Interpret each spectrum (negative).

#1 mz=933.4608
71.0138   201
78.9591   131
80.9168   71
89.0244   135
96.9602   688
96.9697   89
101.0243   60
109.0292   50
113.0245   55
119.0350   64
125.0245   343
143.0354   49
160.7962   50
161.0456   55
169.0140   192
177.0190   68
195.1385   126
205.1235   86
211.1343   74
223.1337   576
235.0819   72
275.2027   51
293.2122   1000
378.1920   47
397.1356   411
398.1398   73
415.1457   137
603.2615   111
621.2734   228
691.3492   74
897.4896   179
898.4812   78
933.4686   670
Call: Small ions: 161.0456 C6H9O5-, 125.0245 C6H5O3-, 119.0350 C4H7O4-, 113.0245 C5H5O3-, 101.0243 C4H5O3-, 89.0244 C3H5O3-, 71.0138 C3H3O2-. Energy setting: 27.5.

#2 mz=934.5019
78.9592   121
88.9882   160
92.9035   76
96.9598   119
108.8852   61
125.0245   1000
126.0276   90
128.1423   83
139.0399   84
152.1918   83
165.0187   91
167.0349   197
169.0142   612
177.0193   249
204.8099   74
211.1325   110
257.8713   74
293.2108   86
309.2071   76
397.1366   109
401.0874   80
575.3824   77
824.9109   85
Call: Small ions: 139.0399 C7H7O3-, 125.0245 C6H5O3-. Energy setting: 27.5.

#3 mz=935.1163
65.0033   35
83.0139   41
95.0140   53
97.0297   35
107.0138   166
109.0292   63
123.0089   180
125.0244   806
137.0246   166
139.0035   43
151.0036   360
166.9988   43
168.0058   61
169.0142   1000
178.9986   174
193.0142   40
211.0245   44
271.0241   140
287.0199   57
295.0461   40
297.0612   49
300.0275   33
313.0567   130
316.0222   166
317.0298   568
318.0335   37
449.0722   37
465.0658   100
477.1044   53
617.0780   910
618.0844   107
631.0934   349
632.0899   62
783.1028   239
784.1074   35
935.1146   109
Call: Tentative composition C42H31O25-. Energy setting: 27.5.
Peaks:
  935.1146 C42H31O25- (precursor)
  631.0934 C28H23O17-
  617.0780 C27H21O17-
  477.1044 C22H21O12-
  317.0298 C15H9O8-
  316.0222 C15H8O8-•
  313.0567 C13H13O9-
  297.0612 C13H13O8-
  295.0461 C13H11O8-
  211.0245 C9H7O6-
  193.0142 C9H5O5-
  169.0142 C7H5O5-
  137.0246 C7H5O3-
  125.0244 C6H5O3-
  109.0292 C6H5O2-
  95.0140 C5H3O2-
  83.0139 C4H3O2-

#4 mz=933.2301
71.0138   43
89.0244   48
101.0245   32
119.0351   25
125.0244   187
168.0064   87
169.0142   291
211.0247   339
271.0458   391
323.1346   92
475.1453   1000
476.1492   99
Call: Tentative composition C42H45O24-. Energy setting: 27.5.
Peaks:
  475.1453 C20H27O13-
  323.1346 C13H23O9-
  271.0458 C11H11O8-
  211.0247 C9H7O6-
  169.0142 C7H5O5-
  125.0244 C6H5O3-
  89.0244 C3H5O3-
  71.0138 C3H3O2-

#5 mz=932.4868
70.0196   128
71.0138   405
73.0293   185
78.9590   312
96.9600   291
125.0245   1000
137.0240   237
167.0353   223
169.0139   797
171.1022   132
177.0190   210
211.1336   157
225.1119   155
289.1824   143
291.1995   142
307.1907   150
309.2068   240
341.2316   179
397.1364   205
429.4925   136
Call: Small ions: 125.0245 C6H5O3-, 73.0293 C3H5O2-, 71.0138 C3H3O2-. Energy setting: 27.5.

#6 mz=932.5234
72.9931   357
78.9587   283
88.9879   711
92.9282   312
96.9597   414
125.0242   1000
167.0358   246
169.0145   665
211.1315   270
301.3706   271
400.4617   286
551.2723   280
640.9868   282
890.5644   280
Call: Small ions: 125.0242 C6H5O3-, 72.9931 C2HO3-. Energy setting: 27.5.

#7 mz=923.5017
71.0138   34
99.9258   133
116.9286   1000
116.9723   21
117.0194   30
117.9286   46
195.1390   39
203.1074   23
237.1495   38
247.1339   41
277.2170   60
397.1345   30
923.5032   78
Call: Tentative composition C48H75O17-. Much of the strong signal is not assigned to this ion. Energy setting: 27.5.

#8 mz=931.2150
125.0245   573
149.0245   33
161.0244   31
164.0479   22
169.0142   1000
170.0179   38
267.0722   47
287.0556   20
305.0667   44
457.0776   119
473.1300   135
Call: Likely formula C42H44O24 ([M-H]-, ion C42H43O24-). Energy setting: 27.5.
Peaks:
  473.1300 C20H25O13-
  457.0776 C22H17O11-
  305.0667 C15H13O7-
  267.0722 C9H15O9-
  169.0142 C7H5O5-
  125.0245 C6H5O3-

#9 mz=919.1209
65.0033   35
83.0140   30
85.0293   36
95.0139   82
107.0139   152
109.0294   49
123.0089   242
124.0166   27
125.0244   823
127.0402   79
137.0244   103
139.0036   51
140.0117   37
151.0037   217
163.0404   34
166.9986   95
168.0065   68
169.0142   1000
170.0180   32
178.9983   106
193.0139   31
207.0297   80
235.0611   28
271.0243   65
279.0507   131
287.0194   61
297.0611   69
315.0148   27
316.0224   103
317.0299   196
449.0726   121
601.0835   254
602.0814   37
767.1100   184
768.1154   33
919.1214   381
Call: [M-H]- of C42H32O24; a weak lead is CC1OC(Oc2c(-c3cc(O)c(O)c(O)c3)oc3cc(O)cc(O)c3c2=O)C(OC(=O)c2cc(O)c(O)c(O)c2)C(OC(=O)c2cc(O)c(O)c(O)c2)C1OC(=O)c1cc(O)c(O)c(O)c1 or something close to it. Energy setting: 27.5.
Ranked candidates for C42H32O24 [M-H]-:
  CC1OC(Oc2c(-c3cc(O)c(O)c(O)c3)oc3cc(O)cc(O)c3c2=O)C(OC(=O)c2cc(O)c(O)c(O)c2)C(OC(=O)c2cc(O)c(O)c(O)c2)C1OC(=O)c1cc(O)c(O)c(O)c1 0.35
  not listed 0.65
Peaks:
  919.1214 C42H31O24- (precursor)
  767.1100 C35H27O20-
  601.0835 C27H21O16-
  449.0726 C20H17O12-
  317.0299 C15H9O8-
  316.0224 C15H8O8-•
  297.0611 C13H13O8-
  279.0507 C13H11O7-
  207.0297 C10H7O5-
  169.0142 C7H5O5-
  137.0244 C7H5O3-
  127.0402 C6H7O3-
  125.0244 C6H5O3-
  109.0294 C6H5O2-
  95.0139 C5H3O2-

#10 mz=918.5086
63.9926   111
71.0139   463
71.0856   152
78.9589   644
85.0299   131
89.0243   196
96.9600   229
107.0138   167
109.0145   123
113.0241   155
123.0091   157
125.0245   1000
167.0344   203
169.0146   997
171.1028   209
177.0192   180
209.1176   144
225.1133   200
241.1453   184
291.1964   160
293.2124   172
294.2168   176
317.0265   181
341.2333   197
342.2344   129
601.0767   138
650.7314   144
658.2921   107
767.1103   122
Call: Small ions: 171.1028 C9H15O3-, 125.0245 C6H5O3-, 113.0241 C5H5O3-, 89.0243 C3H5O3-, 85.0299 C4H5O2-, 71.0139 C3H3O2-. Possible markers: 113.0241 (hexuronic acid or hexose fragment), 89.0243 (lactate). Energy setting: 27.5.

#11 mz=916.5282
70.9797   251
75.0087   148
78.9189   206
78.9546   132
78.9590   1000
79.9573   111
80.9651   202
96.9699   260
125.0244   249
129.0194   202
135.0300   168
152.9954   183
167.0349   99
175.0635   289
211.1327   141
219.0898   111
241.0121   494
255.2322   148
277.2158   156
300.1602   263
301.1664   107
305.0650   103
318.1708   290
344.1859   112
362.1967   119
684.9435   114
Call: Small ions: 129.0194 C5H5O4-, 125.0244 C6H5O3-, 75.0087 C2H3O3-. Energy setting: 27.5.

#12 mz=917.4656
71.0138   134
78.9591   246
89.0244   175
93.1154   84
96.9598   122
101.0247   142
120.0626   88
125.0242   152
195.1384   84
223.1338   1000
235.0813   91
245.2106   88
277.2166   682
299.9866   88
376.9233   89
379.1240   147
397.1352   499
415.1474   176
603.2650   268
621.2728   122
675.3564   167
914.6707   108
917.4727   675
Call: Small ions: 125.0242 C6H5O3-, 101.0247 C4H5O3-, 89.0244 C3H5O3-, 71.0138 C3H3O2-. Possible markers: 89.0244 (lactate). Energy setting: 27.5.

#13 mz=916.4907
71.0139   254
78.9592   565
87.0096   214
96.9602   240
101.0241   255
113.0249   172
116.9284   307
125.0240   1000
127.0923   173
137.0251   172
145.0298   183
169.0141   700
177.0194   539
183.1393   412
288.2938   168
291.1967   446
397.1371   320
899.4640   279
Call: Neutral losses: NH3 to 899.4640. Small ions: 113.0249 C5H5O3-, 101.0241 C4H5O3-, 71.0139 C3H3O2-. Possible markers: 113.0249 (hexuronic acid or hexose fragment). Energy setting: 27.5.

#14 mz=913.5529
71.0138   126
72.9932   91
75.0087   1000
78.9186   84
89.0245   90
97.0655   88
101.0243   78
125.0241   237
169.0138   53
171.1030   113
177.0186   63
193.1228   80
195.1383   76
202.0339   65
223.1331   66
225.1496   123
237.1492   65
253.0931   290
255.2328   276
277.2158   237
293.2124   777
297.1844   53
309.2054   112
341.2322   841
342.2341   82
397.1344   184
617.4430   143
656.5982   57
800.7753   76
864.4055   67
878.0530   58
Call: Small ions: 171.1030 C9H15O3-, 125.0241 C6H5O3-, 101.0243 C4H5O3-, 89.0245 C3H5O3-, 75.0087 C2H3O3-, 72.9932 C2HO3-, 71.0138 C3H3O2-. Energy setting: 27.5.

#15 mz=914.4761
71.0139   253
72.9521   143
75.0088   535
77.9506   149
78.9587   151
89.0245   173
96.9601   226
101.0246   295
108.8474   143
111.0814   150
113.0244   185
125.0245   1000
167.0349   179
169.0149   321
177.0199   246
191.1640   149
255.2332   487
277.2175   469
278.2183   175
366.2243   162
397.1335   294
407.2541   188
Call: Tentative composition C45H72NO18-. Energy setting: 27.5.
Peaks:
  397.1335 C25H19NO4-•
  366.2243 C27H28N-
  277.2175 C18H29O2-
  255.2332 C16H31O2-
  177.0199 C9H5O4-
  169.0149 C7H5O5-
  167.0349 C8H7O4-
  125.0245 C6H5O3-
  113.0244 C5H5O3-
  111.0814 C7H11O-
  101.0246 C4H5O3-
  89.0245 C3H5O3-
  75.0088 C2H3O3-
  71.0139 C3H3O2-

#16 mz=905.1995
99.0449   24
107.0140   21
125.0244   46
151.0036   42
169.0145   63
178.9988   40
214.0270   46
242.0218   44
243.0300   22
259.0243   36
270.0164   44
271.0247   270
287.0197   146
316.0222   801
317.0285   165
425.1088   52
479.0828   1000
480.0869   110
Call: Tentative composition C40H41O24-. Likely class: Flavonoids. Energy setting: 27.5.
Peaks:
  479.0828 C21H19O13-
  425.1088 C19H21O11-
  316.0222 C15H8O8-•
  169.0145 C7H5O5-
  125.0244 C6H5O3-

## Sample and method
Source given for the study: Calliandra haematocephala
Mass spectrometer: Q Exactive
Data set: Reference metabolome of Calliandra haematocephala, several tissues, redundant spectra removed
